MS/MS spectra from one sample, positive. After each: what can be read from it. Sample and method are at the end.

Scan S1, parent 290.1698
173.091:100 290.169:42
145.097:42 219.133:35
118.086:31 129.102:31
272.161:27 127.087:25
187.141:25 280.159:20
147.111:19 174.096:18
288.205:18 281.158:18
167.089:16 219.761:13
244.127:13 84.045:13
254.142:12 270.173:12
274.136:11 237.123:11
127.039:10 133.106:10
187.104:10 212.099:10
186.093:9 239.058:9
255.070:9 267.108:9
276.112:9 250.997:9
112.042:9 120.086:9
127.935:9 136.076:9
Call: Tentative composition C12H24N3O5+. This scan alone may not settle the call. Confidence 0.84. Retention time: 88 s.
Chance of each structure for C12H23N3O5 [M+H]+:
- Ala-Ser-Ile, CCC(C)C(NC(=O)C(CO)NC(=O)C(C)N)C(=O)O: 0.10
- other: 0.90
Annotated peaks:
- 84.045 C4H6NO+
- 118.086 C5H12NO2+ (C7H12N2O3 lost)
- 127.039 C6H7O3+ (C6H17N3O2 lost)
- 127.087 C6H11N2O+ (C6H13NO4 lost)
- 129.102 C6H13N2O+ (C6H11NO4 lost)
- 136.076 C8H10NO+ (C4H14N2O4 lost)
- 145.097 C6H13N2O2+ (C6H11NO3 lost)
- 173.091 C7H13N2O3+ (C5H11NO2 lost)
- 237.123 C12H17N2O3+ (2 H2O + NH3 lost)
- 272.161 C12H22N3O4+ (H2O lost)
- 290.169 precursor

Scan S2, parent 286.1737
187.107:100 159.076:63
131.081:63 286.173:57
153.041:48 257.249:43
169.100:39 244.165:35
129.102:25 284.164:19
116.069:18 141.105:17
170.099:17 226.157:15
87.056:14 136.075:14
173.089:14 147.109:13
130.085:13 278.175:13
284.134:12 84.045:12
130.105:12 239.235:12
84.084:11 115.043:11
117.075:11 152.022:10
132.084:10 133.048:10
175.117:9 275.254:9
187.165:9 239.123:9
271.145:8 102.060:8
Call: Losses from the precursor: C2H2O to 244.165. Small ions: 87.056 C3H7N2O+, 84.045 C4H6NO+. Retention time: 88 s.

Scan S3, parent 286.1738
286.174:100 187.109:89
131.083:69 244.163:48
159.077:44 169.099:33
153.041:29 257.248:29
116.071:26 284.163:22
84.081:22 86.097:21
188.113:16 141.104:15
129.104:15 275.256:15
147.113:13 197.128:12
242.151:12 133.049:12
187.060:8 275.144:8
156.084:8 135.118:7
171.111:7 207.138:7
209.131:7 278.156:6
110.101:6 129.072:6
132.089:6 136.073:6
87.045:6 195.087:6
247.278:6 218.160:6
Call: Losses from the precursor: C2H2O to 244.163. Small ions: 147.113 C6H15N2O2+, 116.071 C5H10NO2+, 84.081 C5H10N+. Commonly read as 84.081 (lysine or pipecolate immonium), though other structures fit. Retention time: 89 s.

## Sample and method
Sample origin: Mus musculus
Mass spectrometer: maXis
Preparation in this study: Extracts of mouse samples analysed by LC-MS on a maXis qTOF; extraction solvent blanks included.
Genotype: wild type
Model: MUP-uPA
Data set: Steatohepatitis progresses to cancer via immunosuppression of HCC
Tags: HCC, NAFLD, NASH
Repository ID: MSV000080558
